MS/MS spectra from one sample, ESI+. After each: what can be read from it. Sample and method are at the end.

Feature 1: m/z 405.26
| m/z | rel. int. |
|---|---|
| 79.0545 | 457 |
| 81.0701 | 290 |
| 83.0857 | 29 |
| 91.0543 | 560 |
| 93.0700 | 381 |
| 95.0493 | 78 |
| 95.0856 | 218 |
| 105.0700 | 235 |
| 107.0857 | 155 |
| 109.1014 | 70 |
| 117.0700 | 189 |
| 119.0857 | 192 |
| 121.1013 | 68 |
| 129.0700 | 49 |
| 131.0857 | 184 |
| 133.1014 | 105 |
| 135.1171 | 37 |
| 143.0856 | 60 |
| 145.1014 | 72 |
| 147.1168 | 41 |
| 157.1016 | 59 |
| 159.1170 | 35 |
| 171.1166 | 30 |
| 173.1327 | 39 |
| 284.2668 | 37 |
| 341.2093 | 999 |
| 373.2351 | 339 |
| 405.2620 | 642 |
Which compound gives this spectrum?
Low-mass fragments fit 143.0856 C11H11+, 131.0857 C10H11+, 119.0857 C9H11+, 117.0700 C9H9+, 109.1014 C8H13+, 107.0857 C8H11+, 105.0700 C8H9+, 95.0856 C7H11+, 95.0493 C6H7O+, 93.0700 C7H9+, 91.0543 C7H7+, 81.0701 C6H9+, 79.0545 C6H7+. Commonly read as 91.0543 (benzyl or tropylium), though other structures fit. Elutes at 636 s.

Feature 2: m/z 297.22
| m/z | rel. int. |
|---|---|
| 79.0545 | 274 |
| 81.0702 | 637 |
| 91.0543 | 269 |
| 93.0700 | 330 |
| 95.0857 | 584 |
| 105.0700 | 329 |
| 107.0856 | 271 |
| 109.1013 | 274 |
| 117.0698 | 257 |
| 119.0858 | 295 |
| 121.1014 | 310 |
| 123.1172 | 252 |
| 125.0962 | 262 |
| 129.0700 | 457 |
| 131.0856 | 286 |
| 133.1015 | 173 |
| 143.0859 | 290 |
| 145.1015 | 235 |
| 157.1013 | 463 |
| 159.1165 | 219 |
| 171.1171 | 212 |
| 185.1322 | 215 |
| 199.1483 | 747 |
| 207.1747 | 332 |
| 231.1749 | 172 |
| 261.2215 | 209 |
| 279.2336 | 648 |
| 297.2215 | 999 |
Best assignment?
Low-mass fragments fit 171.1171 C13H15+, 159.1165 C12H15+, 143.0859 C11H11+, 131.0856 C10H11+, 129.0700 C10H9+, 125.0962 C8H13O+, 123.1172 C9H15+, 119.0858 C9H11+, 117.0698 C9H9+, 109.1013 C8H13+, 107.0856 C8H11+, 105.0700 C8H9+, 95.0857 C7H11+, 93.0700 C7H9+, 91.0543 C7H7+, 81.0702 C6H9+, 79.0545 C6H7+. Commonly read as 91.0543 (benzyl or tropylium), though other structures fit. Elutes at 634 s.

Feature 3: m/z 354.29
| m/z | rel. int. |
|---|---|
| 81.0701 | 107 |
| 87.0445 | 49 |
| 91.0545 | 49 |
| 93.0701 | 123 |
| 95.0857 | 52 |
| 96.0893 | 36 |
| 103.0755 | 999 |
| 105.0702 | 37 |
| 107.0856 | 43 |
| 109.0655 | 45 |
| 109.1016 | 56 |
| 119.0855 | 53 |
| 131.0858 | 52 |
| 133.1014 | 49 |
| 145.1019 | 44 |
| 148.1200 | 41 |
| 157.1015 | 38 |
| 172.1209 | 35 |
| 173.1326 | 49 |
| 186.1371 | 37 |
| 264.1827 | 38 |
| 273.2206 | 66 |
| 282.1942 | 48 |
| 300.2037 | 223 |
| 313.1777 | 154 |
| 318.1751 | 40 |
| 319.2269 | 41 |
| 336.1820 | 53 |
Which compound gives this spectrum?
Low-mass fragments fit 131.0858 C10H11+, 119.0855 C9H11+, 109.1016 C8H13+, 103.0755 C5H11O2+, 95.0857 C7H11+, 93.0701 C7H9+, 81.0701 C6H9+. Elutes at 592 s.

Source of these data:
Source given for the study: environmental samples
Instrument: Q Exactive
Preparation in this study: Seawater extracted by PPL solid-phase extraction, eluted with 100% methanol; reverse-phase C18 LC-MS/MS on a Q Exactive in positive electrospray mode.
Latitude and longitude as deposited: 34.85 N, 121.44 W
Method: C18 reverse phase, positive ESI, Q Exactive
Material: seawater dissolved organic matter
Extract: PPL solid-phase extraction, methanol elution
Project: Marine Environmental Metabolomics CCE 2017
